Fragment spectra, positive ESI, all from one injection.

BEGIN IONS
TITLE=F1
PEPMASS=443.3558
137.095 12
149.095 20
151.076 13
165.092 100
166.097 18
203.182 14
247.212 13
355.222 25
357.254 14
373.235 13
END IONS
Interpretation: Ion formula probably C29H47O3+. A better scan would help confirm this. Observed at 11.0 min.
Candidates for C29H48O4 [M+H-H2O]+, with the chance of each: 11% 13'-carboxy-alpha-tocopherol, Cc1c(C)c2c(c(C)c1O)CCC(C)(CCCC(C)CCCC(C)CCCC(C)C(=O)O)O2; 89% none of these
Peaks: 165.092 C10H13O2+; 151.076 C9H11O2+; 149.095 C10H13O+; 137.095 C9H13O+

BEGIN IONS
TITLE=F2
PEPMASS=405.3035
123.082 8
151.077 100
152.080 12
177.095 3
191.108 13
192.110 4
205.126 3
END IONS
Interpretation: [M+H]+ of C25H40O4; probably 11'-Carboxy-gamma-chromanol, Cc1c(O)cc2c(c1C)OC(C)(CCCC(C)CCCC(C)CCC(=O)O)CC2 or a near isomer. Class: Prenol lipids. Observed at 11.1 min.
Candidates for C25H40O4 [M+H]+, with the chance of each: 70% 11'-Carboxy-gamma-chromanol, Cc1c(O)cc2c(c1C)OC(C)(CCCC(C)CCCC(C)CCC(=O)O)CC2; 30% none of these
Peaks: 191.108 C12H15O2+; 151.077 C9H11O2+; 123.082 C8H11O+

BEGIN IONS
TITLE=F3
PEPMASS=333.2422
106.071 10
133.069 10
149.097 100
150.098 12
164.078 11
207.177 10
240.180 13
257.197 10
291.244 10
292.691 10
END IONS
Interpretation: Ion formula probably C21H33O3+. Observed at 10.9 min.
Peaks: 207.177 C14H23O+ (loss of C7H10O2); 149.097 C10H13O+ (loss of C11H20O2)

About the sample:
Source: Homo sapiens
Instrument: maXis
Study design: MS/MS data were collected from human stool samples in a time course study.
Material: stool
Method: maXis instrument, MS/MS
Study: Human Stool Study from Human Stool
